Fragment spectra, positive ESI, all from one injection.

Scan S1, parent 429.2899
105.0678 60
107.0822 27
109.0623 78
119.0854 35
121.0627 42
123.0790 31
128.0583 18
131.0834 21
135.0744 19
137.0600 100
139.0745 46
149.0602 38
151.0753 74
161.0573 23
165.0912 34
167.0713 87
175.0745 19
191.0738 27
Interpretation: By mass alone: 119.0854 C9H11+. Retention 6.9 min.

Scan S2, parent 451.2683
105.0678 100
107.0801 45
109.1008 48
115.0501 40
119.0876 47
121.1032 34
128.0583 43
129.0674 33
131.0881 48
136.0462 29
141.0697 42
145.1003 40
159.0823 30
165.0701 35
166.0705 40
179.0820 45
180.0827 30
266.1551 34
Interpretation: By mass alone: 141.0697 C11H9+, 107.0801 C3H11N2O2+. Retention 6.9 min.

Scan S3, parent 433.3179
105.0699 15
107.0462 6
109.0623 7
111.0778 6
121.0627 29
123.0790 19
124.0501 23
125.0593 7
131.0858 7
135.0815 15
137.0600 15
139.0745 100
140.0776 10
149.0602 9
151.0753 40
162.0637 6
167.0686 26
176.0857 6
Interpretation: By mass alone: 135.0815 C9H11O+, 131.0858 C10H11+, 105.0699 C8H9+. Retention 6.9 min.

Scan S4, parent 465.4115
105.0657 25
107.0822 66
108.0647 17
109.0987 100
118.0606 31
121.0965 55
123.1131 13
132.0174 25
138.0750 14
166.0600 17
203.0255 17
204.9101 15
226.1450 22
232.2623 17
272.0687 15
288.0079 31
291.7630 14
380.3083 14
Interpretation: By mass alone: 121.0965 C4H13N2O2+, 108.0647 C3H10NO3+. Retention 7.3 min.

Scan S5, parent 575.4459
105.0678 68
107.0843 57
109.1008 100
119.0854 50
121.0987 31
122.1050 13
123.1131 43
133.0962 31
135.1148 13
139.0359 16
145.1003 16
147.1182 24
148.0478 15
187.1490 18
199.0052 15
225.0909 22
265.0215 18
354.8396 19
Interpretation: By mass alone: 133.0962 C5H13N2O2+, 119.0854 C9H11+. Retention 7.3 min.

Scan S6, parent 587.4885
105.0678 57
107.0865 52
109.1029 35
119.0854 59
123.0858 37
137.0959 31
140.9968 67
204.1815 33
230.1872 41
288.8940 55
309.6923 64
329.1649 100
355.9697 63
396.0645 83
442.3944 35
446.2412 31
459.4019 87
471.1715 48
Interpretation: By mass alone: 119.0854 C9H11+, 107.0865 C8H11+. Retention 7.4 min.

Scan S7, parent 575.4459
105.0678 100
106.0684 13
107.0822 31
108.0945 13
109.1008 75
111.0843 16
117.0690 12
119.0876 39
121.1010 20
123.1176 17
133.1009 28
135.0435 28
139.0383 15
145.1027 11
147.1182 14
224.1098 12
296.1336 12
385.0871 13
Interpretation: By mass alone: 133.1009 C10H13+, 123.1176 C9H15+, 121.1010 C9H13+. Retention 8.3 min.

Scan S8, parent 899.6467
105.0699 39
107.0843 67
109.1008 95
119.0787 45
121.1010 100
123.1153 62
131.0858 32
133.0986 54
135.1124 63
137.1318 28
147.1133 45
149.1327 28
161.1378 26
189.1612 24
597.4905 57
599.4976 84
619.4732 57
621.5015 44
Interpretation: By mass alone: 149.1327 C11H17+, 131.0858 C10H11+, 121.1010 C9H13+, 105.0699 C8H9+. Retention 9.0 min.

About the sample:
Sample origin: Tasmannia piperita
Acquired on: Xevo G2 XS Tof
Preparation in this study: Plant extract analysed by UPLC-QTOF (Xevo G2 XS) in data-dependent acquisition mode.
Material: plant extract
Dataset: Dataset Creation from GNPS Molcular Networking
